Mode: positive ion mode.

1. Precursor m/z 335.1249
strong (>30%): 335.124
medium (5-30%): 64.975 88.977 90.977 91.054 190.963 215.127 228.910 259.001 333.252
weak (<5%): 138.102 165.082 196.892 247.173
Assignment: Low-mass fragments fit 138.102 C7H12N3+, 91.054 C7H7+. Possible markers: 91.054 (benzyl or tropylium). No formula scored well. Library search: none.

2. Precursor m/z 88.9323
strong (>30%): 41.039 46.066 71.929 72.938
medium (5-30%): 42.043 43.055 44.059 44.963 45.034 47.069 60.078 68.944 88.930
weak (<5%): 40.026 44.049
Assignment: Reads as iron adduct ion (FeHO2+).

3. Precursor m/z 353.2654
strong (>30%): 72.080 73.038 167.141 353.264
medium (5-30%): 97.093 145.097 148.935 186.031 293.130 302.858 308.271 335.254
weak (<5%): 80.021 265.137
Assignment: Mass differences fit H2O to 335.254. Low-mass fragments fit 72.080 C4H10N+. No formula scored well. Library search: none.

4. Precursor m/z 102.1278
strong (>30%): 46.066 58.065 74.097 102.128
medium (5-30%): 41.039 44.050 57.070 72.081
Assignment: [M+H]+ of C6H15N, probably Triethylamine, CCN(CC)CC.
Fragment ions: 102.128 precursor | 74.097 C4H12N+ (loss of C2H4) | 72.081 C4H10N+ (loss of C2H6) | 58.065 C3H8N+ (loss of C3H8) | 57.070 C4H9+ (loss of C2H7N) | 46.066 C2H8N+ (loss of C4H8) | 41.039 C3H5+ (loss of C3H11N)
Candidates for C6H15N [M+H]+, with the chance of each: Triethylamine, CCN(CC)CC (0.80) | something else (0.20)

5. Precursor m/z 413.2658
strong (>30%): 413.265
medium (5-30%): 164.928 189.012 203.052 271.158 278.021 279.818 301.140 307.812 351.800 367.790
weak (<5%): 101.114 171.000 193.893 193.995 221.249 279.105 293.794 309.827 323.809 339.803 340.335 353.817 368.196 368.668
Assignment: Ion formula probably C24H38NaO4+.

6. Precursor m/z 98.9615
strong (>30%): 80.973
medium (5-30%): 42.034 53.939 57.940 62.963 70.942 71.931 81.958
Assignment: Likely inorganic or metal-containing ion.

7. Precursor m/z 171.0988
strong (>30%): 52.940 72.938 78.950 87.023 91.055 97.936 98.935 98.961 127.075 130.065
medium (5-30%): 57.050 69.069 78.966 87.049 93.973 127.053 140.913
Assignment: Low-mass fragments fit 127.075 C7H11O2+. No formula scored well. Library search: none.

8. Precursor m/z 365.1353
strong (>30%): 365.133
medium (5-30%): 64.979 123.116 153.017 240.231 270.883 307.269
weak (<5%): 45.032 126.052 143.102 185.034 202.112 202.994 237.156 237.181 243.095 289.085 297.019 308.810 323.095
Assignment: Low-mass fragments fit 123.116 C9H15+, 45.032 C2H5O+. No formula scored well. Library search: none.

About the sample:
Source: Homo sapiens
Mass spectrometer: 6545 Q-TOF LC/MS
Data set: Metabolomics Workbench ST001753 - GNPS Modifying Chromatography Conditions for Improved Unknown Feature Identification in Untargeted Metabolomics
Keywords: GNPS
Accession: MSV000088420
